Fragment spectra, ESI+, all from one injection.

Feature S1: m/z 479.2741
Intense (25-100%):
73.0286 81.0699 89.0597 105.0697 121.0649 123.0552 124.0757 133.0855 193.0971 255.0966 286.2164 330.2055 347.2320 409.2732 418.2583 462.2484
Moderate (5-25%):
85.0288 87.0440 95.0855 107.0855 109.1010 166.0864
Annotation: Best ion formula, uncertain: C25H39N2O7+. (p = 0.88). Retention 280 s.
Annotated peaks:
  462.2484 = C25H36NO7+
  418.2583 = C24H36NO5+
  347.2320 = C20H31N2O3+
  330.2055 = C20H28NO3+
  286.2164 = C19H28NO+
  255.0966 = C11H15N2O5+
  193.0971 = C10H13N2O2+
  166.0864 = C9H12NO2+
  124.0757 = C7H10NO+
  123.0552 = C6H7N2O+
  121.0649 = C8H9O+
  109.1010 = C8H13+
  107.0855 = C8H11+
  105.0697 = C8H9+
  95.0855 = C7H11+
  87.0440 = C4H7O2+
  85.0288 = C4H5O2+
  81.0699 = C6H9+
  73.0286 = C3H5O2+

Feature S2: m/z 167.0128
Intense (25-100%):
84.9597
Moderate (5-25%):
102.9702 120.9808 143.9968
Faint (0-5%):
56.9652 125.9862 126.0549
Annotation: Likely inorganic or metal-containing ion. (p = 0.80). Retention 269 s.

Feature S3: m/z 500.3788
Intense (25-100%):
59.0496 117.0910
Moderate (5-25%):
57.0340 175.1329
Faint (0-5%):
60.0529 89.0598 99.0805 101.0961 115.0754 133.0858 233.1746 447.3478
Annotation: [M+NH4]+ of C24H50O9, probably PPG (8), CC(O)COC(C)COC(C)COC(C)COC(C)COC(C)COC(C)COC(C)CO. (p = 0.72). Retention 271 s.
Structure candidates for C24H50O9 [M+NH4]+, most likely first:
  PPG (8), CC(O)COC(C)COC(C)COC(C)COC(C)COC(C)COC(C)COC(C)CO (0.72)
  CC(O)COC(C)COC(C)COC(C)COCC(C)OCC(C)OCC(C)OCC(C)O (0.06)
  none of these (0.22)
Annotated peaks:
  233.1746 = C12H25O4+
  175.1329 = C9H19O3+
  117.0910 = C6H13O2+
  59.0496 = C3H7O+
  57.0340 = C3H5O+

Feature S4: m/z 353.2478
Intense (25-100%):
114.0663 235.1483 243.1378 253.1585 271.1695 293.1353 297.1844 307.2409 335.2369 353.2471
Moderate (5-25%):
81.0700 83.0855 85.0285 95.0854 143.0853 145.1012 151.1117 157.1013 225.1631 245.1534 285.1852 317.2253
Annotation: Ion formula C24H33O2+; adduct and structure open. Class: Steroids and steroid derivatives. (p = 0.99). Retention 274 s.
Annotated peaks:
  353.2471 = C24H33O2+ precursor
  335.2369 = C24H31O+
  317.2253 = C24H29+
  307.2409 = C23H31+
  297.1844 = C20H25O2+
  285.1852 = C19H25O2+
  271.1695 = C18H23O2+
  253.1585 = C18H21O+
  245.1534 = C16H21O2+
  243.1378 = C16H19O2+
  235.1483 = C18H19+
  225.1631 = C17H21+
  157.1013 = C12H13+
  151.1117 = C10H15O+
  145.1012 = C11H13+
  143.0853 = C11H11+
  95.0854 = C7H11+
  85.0285 = C4H5O2+
  83.0855 = C6H11+
  81.0700 = C6H9+

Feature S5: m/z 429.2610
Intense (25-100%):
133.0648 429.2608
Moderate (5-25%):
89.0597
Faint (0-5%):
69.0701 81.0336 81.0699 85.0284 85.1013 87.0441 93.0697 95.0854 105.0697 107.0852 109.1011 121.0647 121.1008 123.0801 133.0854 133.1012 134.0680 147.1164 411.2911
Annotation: Best ion formula, uncertain: C24H38NaO5+. (p = 0.51). Retention 275 s.
Annotated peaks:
  429.2608 = C24H38NaO5+ precursor
  133.0648 = C9H9O+
  105.0697 = C8H9+
  85.1013 = C6H13+
  81.0699 = C6H9+

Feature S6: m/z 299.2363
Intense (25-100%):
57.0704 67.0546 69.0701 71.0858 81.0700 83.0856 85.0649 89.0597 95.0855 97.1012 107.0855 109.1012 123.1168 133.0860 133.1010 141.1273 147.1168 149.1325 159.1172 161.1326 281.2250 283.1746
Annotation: Best ion formula, uncertain: C21H31O+. (p = 0.88). Retention 272 s.
Structure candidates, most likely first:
  5beta-pregnan-3,20-dione, CC(=O)C1CCC2C3CCC4CC(=O)CCC4(C)C3CCC12C as [M+H-H2O]+ (0.25)
  CC(=O)C1CCC2C3C=CC4=CCCCC4(C)C3CCC12C as [M+H]+ (0.13)
  C=C1CCCCC1=CC=C1CCCC2(C)C(C(C)=O)CCC12 as [M+H]+ (0.08)
  none of these (0.54)
Annotated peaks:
  281.2250 = C21H29+
  161.1326 = C12H17+
  159.1172 = C12H15+
  149.1325 = C11H17+
  147.1168 = C11H15+
  141.1273 = C9H17O+
  123.1168 = C9H15+
  109.1012 = C8H13+
  107.0855 = C8H11+
  97.1012 = C7H13+
  95.0855 = C7H11+
  85.0649 = C5H9O+
  83.0856 = C6H11+
  81.0700 = C6H9+
  71.0858 = C5H11+
  69.0701 = C5H9+
  67.0546 = C5H7+
  57.0704 = C4H9+

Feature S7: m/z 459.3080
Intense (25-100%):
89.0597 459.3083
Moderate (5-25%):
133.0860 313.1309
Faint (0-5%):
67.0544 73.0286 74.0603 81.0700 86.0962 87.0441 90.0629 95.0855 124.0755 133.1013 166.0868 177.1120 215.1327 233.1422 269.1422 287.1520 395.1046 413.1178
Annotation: Fragments with one fitting formula: 166.0868 C9H12NO2+, 124.0755 C7H10NO+, 89.0597 C4H9O2+, 87.0441 C4H7O2+, 81.0700 C6H9+, 74.0603 C3H8NO+, 73.0286 C3H5O2+. Formula: undetermined. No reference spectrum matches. Retention 269 s.

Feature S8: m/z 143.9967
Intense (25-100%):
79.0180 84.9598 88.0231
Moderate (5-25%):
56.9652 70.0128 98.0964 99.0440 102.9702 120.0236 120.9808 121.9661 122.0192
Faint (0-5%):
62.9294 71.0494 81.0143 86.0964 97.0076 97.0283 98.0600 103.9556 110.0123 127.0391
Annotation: Fragments with one fitting formula: 79.0180 C5H3O+. Formula: undetermined. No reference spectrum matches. Retention 276 s.

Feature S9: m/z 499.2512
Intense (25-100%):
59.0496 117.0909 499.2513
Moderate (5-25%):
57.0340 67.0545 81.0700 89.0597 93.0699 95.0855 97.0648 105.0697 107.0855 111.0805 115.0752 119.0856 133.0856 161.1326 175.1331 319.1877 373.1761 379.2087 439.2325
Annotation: Losses from the precursor: C6H12O6 to 319.1877. Fragments with one fitting formula: 161.1326 C12H17+, 119.0856 C9H11+, 117.0909 C6H13O2+, 115.0752 C6H11O2+, 111.0805 C7H11O+, 107.0855 C8H11+, 105.0697 C8H9+, 97.0648 C6H9O+, 95.0855 C7H11+, 93.0699 C7H9+, 89.0597 C4H9O2+, 81.0700 C6H9+, 67.0545 C5H7+, 59.0496 C3H7O+, 57.0340 C3H5O+. Tentative formulas, best first: C23H40NaO10+ 0.13. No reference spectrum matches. Retention 275 s.

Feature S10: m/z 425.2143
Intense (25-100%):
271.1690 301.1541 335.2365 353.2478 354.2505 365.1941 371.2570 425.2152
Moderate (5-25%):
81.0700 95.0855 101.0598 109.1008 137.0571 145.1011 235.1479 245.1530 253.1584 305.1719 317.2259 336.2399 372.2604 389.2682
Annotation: Likely formula C20H34O8 ([M+Na]+, ion C20H34NaO8+). Retention 273 s.

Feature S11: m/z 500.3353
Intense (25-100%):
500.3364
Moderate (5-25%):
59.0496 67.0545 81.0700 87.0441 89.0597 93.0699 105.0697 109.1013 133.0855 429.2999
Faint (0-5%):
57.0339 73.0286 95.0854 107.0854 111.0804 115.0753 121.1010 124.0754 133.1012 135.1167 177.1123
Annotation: Best ion formula, uncertain: C30H46NO5+. This ion alone may not settle the call. (p = 0.71). Retention 278 s.
Annotated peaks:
  500.3364 = C30H46NO5+ precursor
  429.2999 = C27H41O4+
  135.1167 = C10H15+
  124.0754 = C7H10NO+
  121.1010 = C9H13+
  115.0753 = C6H11O2+
  111.0804 = C7H11O+
  109.1013 = C8H13+
  107.0854 = C8H11+
  105.0697 = C8H9+
  95.0854 = C7H11+
  93.0699 = C7H9+
  87.0441 = C4H7O2+
  81.0700 = C6H9+
  73.0286 = C3H5O2+
  67.0545 = C5H7+
  59.0496 = C3H7O+
  57.0339 = C3H5O+

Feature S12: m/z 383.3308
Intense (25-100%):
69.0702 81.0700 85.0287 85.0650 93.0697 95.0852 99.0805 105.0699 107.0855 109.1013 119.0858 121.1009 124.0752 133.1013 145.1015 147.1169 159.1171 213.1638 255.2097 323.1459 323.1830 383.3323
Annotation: Fragments with one fitting formula: 159.1171 C12H15+, 147.1169 C11H15+, 145.1015 C11H13+, 121.1009 C9H13+, 119.0858 C9H11+, 109.1013 C8H13+, 107.0855 C8H11+, 105.0699 C8H9+, 99.0805 C6H11O+, 95.0852 C7H11+, 93.0697 C7H9+, 85.0650 C5H9O+, 85.0287 C4H5O2+, 81.0700 C6H9+, 69.0702 C5H9+. Formula: undetermined. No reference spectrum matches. Retention 276 s.

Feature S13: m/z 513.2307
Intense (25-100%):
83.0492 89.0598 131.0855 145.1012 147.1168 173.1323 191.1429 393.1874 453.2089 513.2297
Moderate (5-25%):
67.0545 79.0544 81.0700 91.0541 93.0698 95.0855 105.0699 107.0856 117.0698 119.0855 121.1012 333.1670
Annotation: Likely formula C23H38O11 ([M+Na]+, ion C23H38NaO11+). A better scan would help confirm this. (p = 0.74). Retention 275 s.
Annotated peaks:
  513.2297 = C23H38NaO11+ precursor
  453.2089 = C21H34NaO9+
  393.1874 = C19H30NaO7+
  333.1670 = C17H26NaO5+
  191.1429 = C13H19O+
  173.1323 = C13H17+
  147.1168 = C11H15+
  145.1012 = C11H13+
  131.0855 = C10H11+
  121.1012 = C9H13+
  119.0855 = C9H11+
  117.0698 = C9H9+
  107.0856 = C8H11+
  105.0699 = C8H9+
  95.0855 = C7H11+
  93.0698 = C7H9+
  91.0541 = C7H7+
  89.0598 = C4H9O2+
  83.0492 = C5H7O+
  81.0700 = C6H9+
  79.0544 = C6H7+
  67.0545 = C5H7+

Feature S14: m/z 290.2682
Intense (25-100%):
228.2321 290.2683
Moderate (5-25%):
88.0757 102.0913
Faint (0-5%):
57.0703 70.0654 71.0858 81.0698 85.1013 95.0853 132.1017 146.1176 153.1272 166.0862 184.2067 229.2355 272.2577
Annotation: Likely 2-[decyl-[2-(2-hydroxyethoxy)ethyl]amino]ethanol, CCCCCCCCCCN(CCO)CCOCCO or a close isomer (C16H35NO3, [M+H]+). (p = 0.73). Retention 278 s.
Structure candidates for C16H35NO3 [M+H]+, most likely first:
  2-[decyl-[2-(2-hydroxyethoxy)ethyl]amino]ethanol, CCCCCCCCCCN(CCO)CCOCCO (0.73)
  none of these (0.27)
Annotated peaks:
  290.2683 = C16H36NO3+ precursor
  272.2577 = C16H34NO2+
  228.2321 = C14H30NO+
  102.0913 = C5H12NO+
  88.0757 = C4H10NO+
  70.0654 = C4H8N+
  57.0703 = C4H9+

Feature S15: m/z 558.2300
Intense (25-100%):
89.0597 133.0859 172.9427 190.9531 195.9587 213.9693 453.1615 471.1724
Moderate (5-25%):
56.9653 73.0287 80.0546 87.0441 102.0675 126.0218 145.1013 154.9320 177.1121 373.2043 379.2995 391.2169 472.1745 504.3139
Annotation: Fragments with one fitting formula: 145.1013 C11H13+, 89.0597 C4H9O2+, 87.0441 C4H7O2+, 73.0287 C3H5O2+. Formula: undetermined. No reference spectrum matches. Retention 272 s.

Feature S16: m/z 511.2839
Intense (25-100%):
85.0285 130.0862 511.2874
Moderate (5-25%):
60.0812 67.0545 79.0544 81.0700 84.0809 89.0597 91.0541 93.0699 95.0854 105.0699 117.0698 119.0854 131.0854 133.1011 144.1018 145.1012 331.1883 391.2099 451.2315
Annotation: Fragments with one fitting formula: 145.1012 C11H13+, 144.1018 C7H14NO2+, 131.0854 C10H11+, 130.0862 C6H12NO2+, 119.0854 C9H11+, 117.0698 C9H9+, 105.0699 C8H9+, 95.0854 C7H11+, 93.0699 C7H9+, 91.0541 C7H7+, 89.0597 C4H9O2+, 85.0285 C4H5O2+, 84.0809 C5H10N+, 81.0700 C6H9+, 79.0544 C6H7+, 67.0545 C5H7+, 60.0812 C3H10N+. Formula: undetermined. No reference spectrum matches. Retention 281 s.

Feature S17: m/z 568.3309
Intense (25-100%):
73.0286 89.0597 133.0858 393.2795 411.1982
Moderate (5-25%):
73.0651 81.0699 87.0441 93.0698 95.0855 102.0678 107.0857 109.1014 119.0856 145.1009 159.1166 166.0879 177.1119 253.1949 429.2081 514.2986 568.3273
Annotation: Best ion formula, uncertain: C30H50NO7S+. A better scan would help confirm this. (p = 0.87). Retention 278 s.
Annotated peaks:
  568.3273 = C30H50NO7S+ precursor
  514.2986 = C30H44NO4S+
  393.2795 = C27H37O2+
  253.1949 = C19H25+
  159.1166 = C12H15+
  145.1009 = C11H13+
  119.0856 = C9H11+
  109.1014 = C8H13+
  107.0857 = C8H11+
  95.0855 = C7H11+
  93.0698 = C7H9+
  87.0441 = C4H7O2+
  81.0699 = C6H9+
  73.0651 = C4H9O+
  73.0286 = C3H5O2+

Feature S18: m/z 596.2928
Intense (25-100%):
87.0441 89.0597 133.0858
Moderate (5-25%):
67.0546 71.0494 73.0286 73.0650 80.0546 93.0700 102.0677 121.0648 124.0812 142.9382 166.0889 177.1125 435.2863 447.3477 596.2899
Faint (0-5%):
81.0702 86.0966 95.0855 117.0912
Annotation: Fragments with one fitting formula: 121.0648 C8H9O+, 93.0700 C7H9+, 89.0597 C4H9O2+, 87.0441 C4H7O2+, 73.0650 C4H9O+, 73.0286 C3H5O2+, 71.0494 C4H7O+, 67.0546 C5H7+. Formula: undetermined. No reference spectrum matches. Retention 274 s.

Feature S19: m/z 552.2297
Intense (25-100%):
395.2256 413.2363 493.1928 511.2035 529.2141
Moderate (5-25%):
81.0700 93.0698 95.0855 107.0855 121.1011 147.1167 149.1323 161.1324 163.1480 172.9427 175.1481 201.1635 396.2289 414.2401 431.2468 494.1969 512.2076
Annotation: Fragments with one fitting formula: 163.1480 C12H19+, 161.1324 C12H17+, 149.1323 C11H17+, 147.1167 C11H15+, 121.1011 C9H13+, 107.0855 C8H11+, 95.0855 C7H11+, 93.0698 C7H9+, 81.0700 C6H9+. Formula: undetermined. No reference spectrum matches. Retention 276 s.

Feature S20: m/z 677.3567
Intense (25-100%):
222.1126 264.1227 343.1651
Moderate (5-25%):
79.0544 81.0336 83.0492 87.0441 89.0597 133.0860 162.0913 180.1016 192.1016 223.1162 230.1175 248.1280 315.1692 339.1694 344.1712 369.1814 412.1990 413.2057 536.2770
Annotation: Fragments with one fitting formula: 89.0597 C4H9O2+, 87.0441 C4H7O2+, 83.0492 C5H7O+, 81.0336 C5H5O+, 79.0544 C6H7+. Formula: undetermined. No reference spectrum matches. Retention 271 s.

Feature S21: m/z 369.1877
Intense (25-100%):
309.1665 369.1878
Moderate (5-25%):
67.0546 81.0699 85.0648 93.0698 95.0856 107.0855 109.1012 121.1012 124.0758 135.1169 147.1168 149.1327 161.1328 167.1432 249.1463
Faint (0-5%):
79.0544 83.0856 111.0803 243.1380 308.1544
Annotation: Likely formula C17H30O7 ([M+Na]+, ion C17H30NaO7+). (p = 0.76). Retention 275 s.
Annotated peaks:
  369.1878 = C17H30NaO7+ precursor
  309.1665 = C15H26NaO5+
  249.1463 = C13H22NaO3+
  243.1380 = C16H19O2+
  167.1432 = C11H19O+
  161.1328 = C12H17+
  149.1327 = C11H17+
  147.1168 = C11H15+
  135.1169 = C10H15+
  121.1012 = C9H13+
  111.0803 = C7H11O+
  109.1012 = C8H13+
  107.0855 = C8H11+
  95.0856 = C7H11+
  93.0698 = C7H9+
  85.0648 = C5H9O+
  83.0856 = C6H11+
  81.0699 = C6H9+
  79.0544 = C6H7+
  67.0546 = C5H7+

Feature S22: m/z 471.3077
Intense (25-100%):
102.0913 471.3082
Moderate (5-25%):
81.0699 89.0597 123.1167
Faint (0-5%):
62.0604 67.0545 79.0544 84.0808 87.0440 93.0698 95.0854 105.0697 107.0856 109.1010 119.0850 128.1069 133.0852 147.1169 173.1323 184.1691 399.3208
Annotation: Ion formula C27H44NaO5+; adduct and structure open. This ion alone may not settle the call. Retention 281 s.

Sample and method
Species: Homo sapiens
MS platform: Q Exactive
Study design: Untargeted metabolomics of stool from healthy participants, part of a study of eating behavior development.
Clinical group: healthy
Method: C18 RP-UHPLC, Q Exactive, positive mode
Extract: ethanol-water (9:1)
Material: stool
Title: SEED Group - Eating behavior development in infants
Keywords: Metabolomics
